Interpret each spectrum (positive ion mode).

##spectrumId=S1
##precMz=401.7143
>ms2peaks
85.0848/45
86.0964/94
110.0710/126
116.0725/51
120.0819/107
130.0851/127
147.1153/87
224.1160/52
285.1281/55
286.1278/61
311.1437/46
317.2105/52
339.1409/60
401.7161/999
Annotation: Low-mass fragments fit 86.0964 C5H12N+. Commonly read as 86.0964 (leucine or isoleucine immonium), though other structures fit. Observed at 143 s.

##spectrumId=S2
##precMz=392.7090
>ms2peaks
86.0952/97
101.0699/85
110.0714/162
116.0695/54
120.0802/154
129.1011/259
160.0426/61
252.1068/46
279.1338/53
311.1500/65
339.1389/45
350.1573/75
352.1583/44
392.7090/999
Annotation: Low-mass fragments fit 116.0695 C5H10NO2+, 101.0699 C4H9N2O+, 86.0952 C5H12N+. Commonly read as 86.0952 (leucine or isoleucine immonium), though other structures fit. Observed at 144 s.

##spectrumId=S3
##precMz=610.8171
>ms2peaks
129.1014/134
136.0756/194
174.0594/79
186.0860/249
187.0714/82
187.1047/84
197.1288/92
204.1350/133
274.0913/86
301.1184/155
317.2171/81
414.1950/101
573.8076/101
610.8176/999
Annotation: Not annotated. Observed at 150 s.

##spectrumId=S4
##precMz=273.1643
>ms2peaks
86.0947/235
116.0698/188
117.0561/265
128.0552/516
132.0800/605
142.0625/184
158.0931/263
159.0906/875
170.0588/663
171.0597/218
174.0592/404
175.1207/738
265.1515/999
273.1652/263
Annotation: Low-mass fragments fit 116.0698 C5H10NO2+, 86.0947 C5H12N+. Commonly read as 86.0947 (leucine or isoleucine immonium), though other structures fit. Observed at 153 s.

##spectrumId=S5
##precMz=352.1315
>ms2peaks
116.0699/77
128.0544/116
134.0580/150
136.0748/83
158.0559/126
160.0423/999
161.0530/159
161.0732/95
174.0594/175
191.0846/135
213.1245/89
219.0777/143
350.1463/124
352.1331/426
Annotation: Ion formula probably C16H22N3O4S+. Observed at 157 s.
Fragment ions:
  352.1331: C16H22N3O4S+ (precursor)
  213.1245: C10H17N2O3+
  174.0594: C7H12NO2S+
  161.0732: C6H13N2OS+
  160.0423: C6H10NO2S+
  158.0559: C5H8N3O3+
  136.0748: C8H10NO+
  128.0544: C6H10NS+
  116.0699: C5H10NO2+
Ranked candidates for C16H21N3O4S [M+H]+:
  Epicillin, CC1(C)SC2C(NC(=O)C(N)C3=CCC=CC3)C(=O)N2C1C(=O)O (46%)
  none of these (54%)

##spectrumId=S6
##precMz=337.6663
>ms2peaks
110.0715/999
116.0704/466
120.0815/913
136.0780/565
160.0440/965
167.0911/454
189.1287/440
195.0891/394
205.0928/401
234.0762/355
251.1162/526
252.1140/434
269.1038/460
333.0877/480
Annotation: Low-mass fragments fit 116.0704 C5H10NO2+. Observed at 160 s.

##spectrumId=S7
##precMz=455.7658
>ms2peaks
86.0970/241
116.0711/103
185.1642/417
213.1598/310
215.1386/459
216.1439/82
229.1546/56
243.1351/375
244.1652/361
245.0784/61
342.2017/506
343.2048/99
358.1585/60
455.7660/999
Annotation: Low-mass fragments fit 116.0711 C5H10NO2+, 86.0970 C5H12N+. Commonly read as 86.0970 (leucine or isoleucine immonium), though other structures fit. Observed at 162 s.

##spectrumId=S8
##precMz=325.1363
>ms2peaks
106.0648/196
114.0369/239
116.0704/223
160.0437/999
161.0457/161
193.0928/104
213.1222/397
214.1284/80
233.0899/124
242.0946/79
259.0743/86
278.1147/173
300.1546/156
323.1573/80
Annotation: Mass differences fit C5H8O4 to 193.0928. Low-mass fragments fit 116.0704 C5H10NO2+. Observed at 163 s.

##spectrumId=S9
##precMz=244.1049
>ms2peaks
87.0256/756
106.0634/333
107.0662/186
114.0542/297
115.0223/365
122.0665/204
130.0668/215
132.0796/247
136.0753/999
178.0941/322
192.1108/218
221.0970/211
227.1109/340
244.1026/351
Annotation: No confident match or formula. Observed at 163 s.

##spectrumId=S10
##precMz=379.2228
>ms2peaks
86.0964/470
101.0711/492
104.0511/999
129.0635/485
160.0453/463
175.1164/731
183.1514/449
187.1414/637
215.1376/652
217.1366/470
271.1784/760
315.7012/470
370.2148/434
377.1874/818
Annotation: Low-mass fragments fit 101.0711 C4H9N2O+, 86.0964 C5H12N+. Commonly read as 86.0964 (leucine or isoleucine immonium), though other structures fit. Observed at 170 s.

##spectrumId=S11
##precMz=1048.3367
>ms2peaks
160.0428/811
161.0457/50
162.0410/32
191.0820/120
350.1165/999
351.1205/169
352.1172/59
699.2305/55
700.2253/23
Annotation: Tentatively CC1(C)SC(C(NC(=O)C(N)c2ccccc2)C(=O)NC(C(=O)NC(C(=O)NC(C(=O)NC2C(=O)N3C2SC(C)(C)C3C(=O)O)c2ccccc2)C2NC(C(=O)O)C(C)(C)S2)c2ccccc2)NC1C(=O)O or a related isomer (C48H57N9O12S3, [M+H]+). Observed at 173 s.
Fragment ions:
  160.0428: C6H10NO2S+
Ranked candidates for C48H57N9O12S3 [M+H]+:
  CC1(C)SC(C(NC(=O)C(N)c2ccccc2)C(=O)NC(C(=O)NC(C(=O)NC(C(=O)NC2C(=O)N3C2SC(C)(C)C3C(=O)O)c2ccccc2)C2NC(C(=O)O)C(C)(C)S2)c2ccccc2)NC1C(=O)O (70%)
  none of these (30%)

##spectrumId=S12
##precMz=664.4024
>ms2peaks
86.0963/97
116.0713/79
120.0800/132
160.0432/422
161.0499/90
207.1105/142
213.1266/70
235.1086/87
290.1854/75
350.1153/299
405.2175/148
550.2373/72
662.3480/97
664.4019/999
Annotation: Low-mass fragments fit 116.0713 C5H10NO2+, 86.0963 C5H12N+. Commonly read as 86.0963 (leucine or isoleucine immonium), though other structures fit. Observed at 175 s.

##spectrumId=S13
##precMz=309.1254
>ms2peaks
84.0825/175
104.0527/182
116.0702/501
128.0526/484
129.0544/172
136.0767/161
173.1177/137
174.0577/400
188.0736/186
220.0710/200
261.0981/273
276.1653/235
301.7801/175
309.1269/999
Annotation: Ion formula probably C15H21N2O3S+. Observed at 176 s.
Fragment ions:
  309.1269: C15H21N2O3S+ (precursor)
  188.0736: C8H14NO2S+
  174.0577: C7H12NO2S+
  173.1177: C9H17O3+
  136.0767: C8H10NO+
  128.0526: C6H10NS+
  116.0702: C5H10NO2+
  104.0527: C4H10NS+
Ranked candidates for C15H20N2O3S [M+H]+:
  benzylpenilloic acid, CC1(C)SC(CNC(=O)Cc2ccccc2)NC1C(=O)O (44%)
  none of these (56%)

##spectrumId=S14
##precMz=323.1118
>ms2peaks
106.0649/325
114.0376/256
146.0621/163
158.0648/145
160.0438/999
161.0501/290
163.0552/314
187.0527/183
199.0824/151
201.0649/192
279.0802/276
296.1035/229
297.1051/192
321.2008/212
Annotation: Not annotated. Observed at 178 s.

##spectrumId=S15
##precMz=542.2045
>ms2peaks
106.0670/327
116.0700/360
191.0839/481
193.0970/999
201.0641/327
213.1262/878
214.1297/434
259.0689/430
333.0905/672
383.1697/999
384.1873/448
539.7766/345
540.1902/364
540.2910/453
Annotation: Low-mass fragments fit 116.0700 C5H10NO2+. Observed at 185 s.

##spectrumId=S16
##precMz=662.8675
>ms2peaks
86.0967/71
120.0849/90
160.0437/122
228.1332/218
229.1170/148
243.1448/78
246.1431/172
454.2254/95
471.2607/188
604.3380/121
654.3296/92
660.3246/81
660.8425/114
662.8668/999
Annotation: Low-mass fragments fit 86.0967 C5H12N+. Commonly read as 86.0967 (leucine or isoleucine immonium), though other structures fit. Observed at 185 s.

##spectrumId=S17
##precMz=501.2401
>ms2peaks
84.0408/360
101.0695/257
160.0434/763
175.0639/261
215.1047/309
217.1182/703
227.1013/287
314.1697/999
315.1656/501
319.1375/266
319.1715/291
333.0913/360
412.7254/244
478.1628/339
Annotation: Low-mass fragments fit 101.0695 C4H9N2O+. Observed at 188 s.

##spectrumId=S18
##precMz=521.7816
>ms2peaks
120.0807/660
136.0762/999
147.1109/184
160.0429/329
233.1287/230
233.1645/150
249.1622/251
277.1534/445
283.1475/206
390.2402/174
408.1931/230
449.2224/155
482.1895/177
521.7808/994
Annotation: No confident match or formula. Observed at 192 s.

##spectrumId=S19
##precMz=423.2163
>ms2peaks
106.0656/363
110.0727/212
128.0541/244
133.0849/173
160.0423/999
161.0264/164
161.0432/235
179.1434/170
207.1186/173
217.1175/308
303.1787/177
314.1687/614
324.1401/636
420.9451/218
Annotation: Formula candidates: C18H35N2O7S+ 0.08. Low-mass fragments fit 106.0656 C7H8N+. Observed at 193 s.

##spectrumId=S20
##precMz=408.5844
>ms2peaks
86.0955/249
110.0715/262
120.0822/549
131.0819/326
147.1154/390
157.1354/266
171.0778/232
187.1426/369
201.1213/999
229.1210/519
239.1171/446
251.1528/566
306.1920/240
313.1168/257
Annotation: Low-mass fragments fit 86.0955 C5H12N+. Commonly read as 86.0955 (leucine or isoleucine immonium), though other structures fit. Observed at 193 s.

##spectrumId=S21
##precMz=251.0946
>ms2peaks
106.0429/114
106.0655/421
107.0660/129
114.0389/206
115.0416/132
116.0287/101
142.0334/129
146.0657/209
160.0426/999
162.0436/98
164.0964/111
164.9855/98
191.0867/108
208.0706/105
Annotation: Formula candidates: C12H16N2O2P+ 0.20. Low-mass fragments fit 106.0655 C7H8N+. Observed at 194 s.

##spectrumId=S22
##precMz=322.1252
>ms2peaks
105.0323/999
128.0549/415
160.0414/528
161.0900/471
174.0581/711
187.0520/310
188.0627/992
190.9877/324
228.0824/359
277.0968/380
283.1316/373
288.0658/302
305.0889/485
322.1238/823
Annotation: Unassigned. Observed at 194 s.

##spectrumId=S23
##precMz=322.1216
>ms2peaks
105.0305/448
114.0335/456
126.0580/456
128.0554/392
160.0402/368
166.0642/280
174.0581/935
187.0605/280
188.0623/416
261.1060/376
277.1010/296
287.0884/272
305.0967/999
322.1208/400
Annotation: Mass differences fit NH3 to 305.0967, CH3NO to 277.1010. Observed at 196 s.

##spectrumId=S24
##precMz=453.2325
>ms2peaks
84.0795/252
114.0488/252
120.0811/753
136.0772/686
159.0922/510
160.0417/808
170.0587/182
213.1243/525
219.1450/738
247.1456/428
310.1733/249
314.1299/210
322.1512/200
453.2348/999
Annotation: Low-mass fragments fit 120.0811 C8H10N+, 84.0795 C5H10N+. Commonly read as 120.0811 (phenylalanine immonium), 84.0795 (lysine or pipecolate immonium), though other structures fit. Observed at 197 s.

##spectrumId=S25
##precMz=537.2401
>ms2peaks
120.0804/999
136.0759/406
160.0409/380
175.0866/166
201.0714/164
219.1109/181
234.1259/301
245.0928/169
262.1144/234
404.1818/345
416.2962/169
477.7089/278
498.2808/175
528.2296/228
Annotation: No annotation. Observed at 201 s.

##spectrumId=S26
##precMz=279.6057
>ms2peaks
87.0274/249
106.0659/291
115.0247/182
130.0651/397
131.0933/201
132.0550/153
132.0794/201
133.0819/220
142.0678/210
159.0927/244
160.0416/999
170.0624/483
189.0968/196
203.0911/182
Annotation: No confident match or formula. Observed at 209 s.

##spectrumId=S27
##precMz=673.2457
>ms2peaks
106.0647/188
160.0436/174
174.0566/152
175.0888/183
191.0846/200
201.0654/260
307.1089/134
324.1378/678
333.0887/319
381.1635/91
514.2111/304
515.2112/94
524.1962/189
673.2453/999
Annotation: Ion formula probably C31H41N6O7S2+. Observed at 209 s.
Fragment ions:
  673.2453: C31H41N6O7S2+ (precursor)
  175.0888: C7H15N2OS+
  160.0436: C6H10NO2S+
  106.0647: C7H8N+
Ranked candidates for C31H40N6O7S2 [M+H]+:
  CC1(C)SC(CNC(=O)C(NC(=O)C(NC(=O)C(N)c2ccccc2)C2NC(C(=O)O)C(C)(C)S2)c2ccccc2)NC1C(=O)O (20%)
  CC1(C)CNC(CN(C(=O)O)C(=O)C(NC(=O)C(NC(=O)C(N)c2ccccc2)C2NC(C(=O)O)C(C)(C)S2)c2ccccc2)S1 (in silico) (5%)
  none of these (75%)

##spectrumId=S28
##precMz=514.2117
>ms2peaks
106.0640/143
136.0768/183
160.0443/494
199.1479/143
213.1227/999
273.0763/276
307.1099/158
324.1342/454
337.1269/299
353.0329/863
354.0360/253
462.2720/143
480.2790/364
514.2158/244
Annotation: Not annotated. Observed at 210 s.

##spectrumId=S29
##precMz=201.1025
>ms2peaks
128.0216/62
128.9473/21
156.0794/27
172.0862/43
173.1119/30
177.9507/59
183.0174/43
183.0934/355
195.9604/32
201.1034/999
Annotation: Likely formula C12H12N2O ([M+H]+, ion C12H13N2O+). Observed at 223 s.
Fragment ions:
  201.1034: C12H13N2O+ (precursor)
  183.0934: C12H11N2+
  156.0794: C11H10N+

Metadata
Species: Mus musculus
MS platform: maXis
Preparation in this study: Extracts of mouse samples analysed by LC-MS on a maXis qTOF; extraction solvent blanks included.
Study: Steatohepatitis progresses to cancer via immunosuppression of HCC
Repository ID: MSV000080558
